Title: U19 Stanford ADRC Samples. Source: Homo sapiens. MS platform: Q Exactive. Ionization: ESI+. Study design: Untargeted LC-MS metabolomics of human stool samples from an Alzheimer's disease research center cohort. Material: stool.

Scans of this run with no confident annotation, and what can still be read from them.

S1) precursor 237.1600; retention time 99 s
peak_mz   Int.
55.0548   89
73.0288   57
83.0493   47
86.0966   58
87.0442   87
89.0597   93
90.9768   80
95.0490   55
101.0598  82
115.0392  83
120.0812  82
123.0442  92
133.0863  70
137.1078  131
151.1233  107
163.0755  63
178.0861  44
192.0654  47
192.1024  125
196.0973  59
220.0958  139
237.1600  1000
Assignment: Best ion formula, uncertain: C13H21N2O2+. This scan alone may not settle the call.

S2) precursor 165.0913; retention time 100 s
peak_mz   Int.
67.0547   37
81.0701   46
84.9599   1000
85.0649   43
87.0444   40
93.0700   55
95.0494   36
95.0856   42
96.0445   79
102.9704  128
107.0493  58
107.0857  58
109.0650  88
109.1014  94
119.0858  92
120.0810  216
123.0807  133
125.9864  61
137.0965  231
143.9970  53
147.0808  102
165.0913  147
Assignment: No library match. Formula: undetermined. Precursor loses H2O to 147.0808, CO to 137.0965, C2H2O to 123.0807. Low-mass fragments fit 137.0965 C9H13O+, 123.0807 C8H11O+, 120.0810 C8H10N+, 119.0858 C9H11+, 109.1014 C8H13+, 109.0650 C7H9O+, 107.0493 C7H7O+, 96.0445 C5H6NO+.

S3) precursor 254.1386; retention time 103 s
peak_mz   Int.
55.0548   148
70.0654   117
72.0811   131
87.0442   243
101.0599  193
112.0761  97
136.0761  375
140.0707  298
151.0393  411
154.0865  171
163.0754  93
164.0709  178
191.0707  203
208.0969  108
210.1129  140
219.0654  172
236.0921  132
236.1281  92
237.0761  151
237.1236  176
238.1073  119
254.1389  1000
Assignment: Main product ions: 151.0393 C8H7O3+, 140.0707 C7H10NO2+, 136.0761 C8H10NO+. Ion C13H20NO4+, likely [M+H]+ of C13H19NO4; structure open.
Possible structures for C13H19NO4 [M+H]+ (probability): 0.20 9-Angeloylretronecine N-oxide, CC=C(C)C(=O)OCC1=CC[N+]2([O-])CCC(O)C12 | 0.03 2-hydroxy-4-methoxy-N-(3-methoxy-2-methylpropyl)benzamide, COCC(C)CNC(=O)c1ccc(OC)cc1O | 0.77 other

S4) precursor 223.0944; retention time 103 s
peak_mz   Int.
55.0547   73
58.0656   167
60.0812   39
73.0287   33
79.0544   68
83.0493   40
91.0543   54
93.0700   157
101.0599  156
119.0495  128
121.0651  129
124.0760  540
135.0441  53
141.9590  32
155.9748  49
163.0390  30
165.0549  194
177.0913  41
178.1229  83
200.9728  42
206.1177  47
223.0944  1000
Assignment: Assigned ions: 121.0651 C8H9O+, 119.0495 C8H7O+, 101.0599 C5H9O2+, 93.0700 C7H9+, 79.0544 C6H7+, 55.0547 C4H7+. Ion C10H16NaO4+, likely [M+Na]+ of C10H16O4; structure open.

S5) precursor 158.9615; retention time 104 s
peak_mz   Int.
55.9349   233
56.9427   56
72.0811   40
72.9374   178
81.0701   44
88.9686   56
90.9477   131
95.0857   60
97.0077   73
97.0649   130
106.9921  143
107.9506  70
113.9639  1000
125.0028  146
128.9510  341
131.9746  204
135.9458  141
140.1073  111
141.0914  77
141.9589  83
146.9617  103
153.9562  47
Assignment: Reads as inorganic or metal-containing ion.

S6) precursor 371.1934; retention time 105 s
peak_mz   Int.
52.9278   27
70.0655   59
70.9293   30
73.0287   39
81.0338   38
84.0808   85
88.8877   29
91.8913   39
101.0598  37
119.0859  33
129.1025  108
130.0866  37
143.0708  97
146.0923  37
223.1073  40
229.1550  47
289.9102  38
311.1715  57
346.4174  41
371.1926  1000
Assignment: Ion C16H27N4O6+, likely [M+H]+ of C16H26N4O6; structure open. This scan alone may not settle the call.

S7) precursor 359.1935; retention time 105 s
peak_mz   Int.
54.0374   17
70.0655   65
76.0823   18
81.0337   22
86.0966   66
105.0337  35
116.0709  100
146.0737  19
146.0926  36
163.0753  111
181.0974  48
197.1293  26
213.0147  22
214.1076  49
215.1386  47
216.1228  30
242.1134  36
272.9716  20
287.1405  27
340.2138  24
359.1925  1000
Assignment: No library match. Candidate ion formulas, none certain: C15H27N4O6+ (score 0.15, explains 74%). Low-mass fragments fit 146.0926 C5H12N3O2+, 116.0709 C5H10NO2+, 86.0966 C5H12N+, 81.0337 C5H5O+, 70.0655 C4H8N+.

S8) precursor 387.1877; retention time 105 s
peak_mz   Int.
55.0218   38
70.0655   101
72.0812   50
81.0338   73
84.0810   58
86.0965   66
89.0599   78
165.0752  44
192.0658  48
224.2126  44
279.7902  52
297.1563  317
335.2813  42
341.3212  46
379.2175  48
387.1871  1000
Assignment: Best ion formula, uncertain: C16H27N4O7+. This scan alone may not settle the call.

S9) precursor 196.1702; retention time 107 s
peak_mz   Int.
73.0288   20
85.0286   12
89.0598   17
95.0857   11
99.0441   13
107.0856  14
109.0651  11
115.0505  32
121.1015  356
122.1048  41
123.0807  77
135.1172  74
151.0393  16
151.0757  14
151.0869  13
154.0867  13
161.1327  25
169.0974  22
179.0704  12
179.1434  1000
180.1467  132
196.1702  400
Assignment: Fragment formulas: 179.1434 C12H19O+, 135.1172 C10H15+, 123.0807 C8H11O+, 121.1015 C9H13+. Best ion formula, uncertain: C12H22NO+.
Possible structures for C12H21NO [M+H]+ (probability): 0.30 3-Amino-5,7-dimethyl-1-adamantanol, CC12CC3(C)CC(N)(C1)CC(O)(C2)C3 | 0.70 other

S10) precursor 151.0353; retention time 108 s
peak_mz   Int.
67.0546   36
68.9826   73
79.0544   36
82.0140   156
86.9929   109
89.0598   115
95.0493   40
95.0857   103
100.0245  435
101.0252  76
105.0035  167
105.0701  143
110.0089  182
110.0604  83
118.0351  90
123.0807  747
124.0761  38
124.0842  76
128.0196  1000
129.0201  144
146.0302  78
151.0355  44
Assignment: Reads as magnesium adduct ion (MgC5H7N2O2+). This scan alone may not settle the call.

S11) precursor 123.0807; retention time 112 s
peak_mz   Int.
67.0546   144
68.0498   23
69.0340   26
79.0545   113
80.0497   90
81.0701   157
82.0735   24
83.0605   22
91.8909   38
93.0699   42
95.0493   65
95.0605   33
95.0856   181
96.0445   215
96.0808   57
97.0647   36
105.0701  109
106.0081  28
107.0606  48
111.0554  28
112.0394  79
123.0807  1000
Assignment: Assigned ions: 95.0856 C7H11+, 81.0701 C6H9+, 79.0545 C6H7+, 67.0546 C5H7+. Ion formula C8H11O+; adduct and structure open.

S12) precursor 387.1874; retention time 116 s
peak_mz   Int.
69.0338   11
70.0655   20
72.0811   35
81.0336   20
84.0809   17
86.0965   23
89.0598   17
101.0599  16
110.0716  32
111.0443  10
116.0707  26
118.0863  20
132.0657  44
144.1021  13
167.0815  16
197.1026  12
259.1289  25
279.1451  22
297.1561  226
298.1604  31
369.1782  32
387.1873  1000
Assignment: Peaks explained: 297.1561 C13H21N4O4+, 132.0657 C5H10NO3+, 72.0811 C4H10N+. Best ion formula, uncertain: C16H27N4O7+.

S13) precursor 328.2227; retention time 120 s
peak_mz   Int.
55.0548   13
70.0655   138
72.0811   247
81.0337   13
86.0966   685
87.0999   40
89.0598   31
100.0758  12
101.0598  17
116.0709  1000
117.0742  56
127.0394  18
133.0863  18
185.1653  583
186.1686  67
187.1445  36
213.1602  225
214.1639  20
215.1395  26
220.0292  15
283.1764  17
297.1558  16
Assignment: Fragments: 185.1653 C10H21N2O+, 116.0709 C5H10NO2+, 86.0966 C5H12N+, 72.0811 C4H10N+. Tentatively Leu-Val-Pro, CC(C)CC(N)C(=O)NC(C(=O)N1CCCC1C(=O)O)C(C)C or a related isomer (C16H29N3O4, [M+H]+). Likely class: Carboxylic acids and derivatives.
Possible structures for C16H29N3O4 [M+H]+ (probability): 0.10 Ile-Val-Pro, CCC(C)C(N)C(=O)NC(C(=O)N1CCCC1C(=O)O)C(C)C | 0.08 Val-Ile-Pro, CCC(C)C(NC(=O)C(N)C(C)C)C(=O)N1CCCC1C(=O)O | 0.06 Leu-Val-Pro, CC(C)CC(N)C(=O)NC(C(=O)N1CCCC1C(=O)O)C(C)C | 0.04 Val-Leu-Pro, CC(C)CC(NC(=O)C(N)C(C)C)C(=O)N1CCCC1C(=O)O | 0.72 other

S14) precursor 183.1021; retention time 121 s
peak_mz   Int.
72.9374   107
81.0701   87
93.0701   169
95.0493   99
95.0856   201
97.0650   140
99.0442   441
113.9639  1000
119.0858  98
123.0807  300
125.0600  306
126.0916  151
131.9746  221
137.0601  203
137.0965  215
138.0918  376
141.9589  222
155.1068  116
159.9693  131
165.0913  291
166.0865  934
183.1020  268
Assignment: Ion formula C10H15O3+; adduct and structure open. This scan alone may not settle the call. Some main peaks are unassigned, so the spectrum may be mixed.

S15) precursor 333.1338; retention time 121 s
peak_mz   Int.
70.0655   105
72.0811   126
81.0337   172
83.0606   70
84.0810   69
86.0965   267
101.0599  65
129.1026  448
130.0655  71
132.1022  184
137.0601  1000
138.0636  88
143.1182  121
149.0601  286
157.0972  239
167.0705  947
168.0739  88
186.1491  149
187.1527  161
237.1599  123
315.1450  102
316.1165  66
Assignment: Possibly a dimer of the ion at 167.0705. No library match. Formula: undetermined. Low-mass fragments fit 157.0972 C7H13N2O2+, 143.1182 C7H15N2O+, 132.1022 C6H14NO2+, 129.1026 C6H13N2O+, 86.0965 C5H12N+, 81.0337 C5H5O+, 72.0811 C4H10N+, 70.0655 C4H8N+.

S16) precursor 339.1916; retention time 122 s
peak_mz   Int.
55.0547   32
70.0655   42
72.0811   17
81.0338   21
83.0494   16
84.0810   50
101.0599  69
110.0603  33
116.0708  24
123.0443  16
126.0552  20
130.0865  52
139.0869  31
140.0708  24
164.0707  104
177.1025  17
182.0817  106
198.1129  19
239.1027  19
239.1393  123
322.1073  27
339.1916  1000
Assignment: Best ion formula, uncertain: C17H27N2O5+. This scan alone may not settle the call.

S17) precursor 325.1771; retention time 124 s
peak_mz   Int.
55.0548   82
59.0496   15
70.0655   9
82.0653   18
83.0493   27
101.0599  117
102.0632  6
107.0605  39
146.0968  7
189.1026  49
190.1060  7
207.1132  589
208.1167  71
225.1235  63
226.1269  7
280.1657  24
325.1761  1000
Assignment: Best ion formula, uncertain: C16H25N2O5+. This scan alone may not settle the call.

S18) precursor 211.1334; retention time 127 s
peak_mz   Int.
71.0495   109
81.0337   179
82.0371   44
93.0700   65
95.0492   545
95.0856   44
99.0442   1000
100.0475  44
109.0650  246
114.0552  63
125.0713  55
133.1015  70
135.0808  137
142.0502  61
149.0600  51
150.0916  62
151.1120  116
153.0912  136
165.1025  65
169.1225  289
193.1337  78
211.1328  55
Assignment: Fragment formulas: 169.1225 C10H17O2+, 135.0808 C9H11O+, 109.0650 C7H9O+, 99.0442 C5H7O2+, 95.0492 C6H7O+, 81.0337 C5H5O+. Ion C12H19O3+, likely [M+H]+ of C12H18O3; structure open.

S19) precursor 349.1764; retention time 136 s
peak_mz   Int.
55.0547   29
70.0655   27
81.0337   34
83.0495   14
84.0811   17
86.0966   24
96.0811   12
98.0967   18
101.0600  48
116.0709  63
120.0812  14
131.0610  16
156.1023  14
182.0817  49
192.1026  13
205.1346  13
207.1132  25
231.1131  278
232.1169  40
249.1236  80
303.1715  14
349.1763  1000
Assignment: Ion C18H25N2O5+, likely [M+H]+ of C18H24N2O5; structure open. This scan alone may not settle the call.
Possible structures for C18H24N2O5 [M+H]+ (probability): 0.36 Enalaprilat, CC(NC(CCc1ccccc1)C(=O)O)C(=O)N1CCCC1C(=O)O | 0.05 Funebrine, CC1OC(=O)C(N=Cc2ccc(CO)n2C2C(=O)OC(C)C2C)C1C | 0.04 CCCC(=O)NC(Cc1ccc(O)cc1)C(=O)N1CCCC1C(=O)O (in silico) | 0.55 other

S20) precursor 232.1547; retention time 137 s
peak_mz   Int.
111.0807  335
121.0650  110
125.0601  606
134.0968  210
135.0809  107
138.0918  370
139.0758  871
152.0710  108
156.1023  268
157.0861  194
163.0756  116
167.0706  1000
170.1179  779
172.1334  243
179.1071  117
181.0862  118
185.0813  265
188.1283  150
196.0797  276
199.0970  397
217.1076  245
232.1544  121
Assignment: Peaks explained: 172.1334 C9H18NO2+, 170.1179 C9H16NO2+, 156.1023 C8H14NO2+, 139.0758 C8H11O2+, 125.0601 C7H9O2+, 111.0807 C7H11O+. Ion formula C11H22NO4+; adduct and structure open.

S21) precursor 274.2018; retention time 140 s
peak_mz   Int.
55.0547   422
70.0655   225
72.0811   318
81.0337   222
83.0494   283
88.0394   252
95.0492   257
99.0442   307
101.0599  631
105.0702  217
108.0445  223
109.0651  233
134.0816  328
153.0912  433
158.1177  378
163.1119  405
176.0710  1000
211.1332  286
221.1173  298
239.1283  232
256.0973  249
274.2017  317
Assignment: Best ion formula, uncertain: C14H28NO4+. This scan alone may not settle the call.

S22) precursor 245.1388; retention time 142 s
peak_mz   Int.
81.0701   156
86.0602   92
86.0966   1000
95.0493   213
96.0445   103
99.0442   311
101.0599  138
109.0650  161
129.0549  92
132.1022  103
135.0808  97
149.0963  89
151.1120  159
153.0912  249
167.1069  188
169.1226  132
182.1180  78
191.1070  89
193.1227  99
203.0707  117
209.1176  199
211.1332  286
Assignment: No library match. Formula: undetermined. Precursor loses 2 H2O to 209.1176. Low-mass fragments fit 169.1226 C10H17O2+, 151.1120 C10H15O+, 109.0650 C7H9O+, 101.0599 C5H9O2+, 99.0442 C5H7O2+, 95.0493 C6H7O+, 86.0966 C5H12N+, 81.0701 C6H9+.
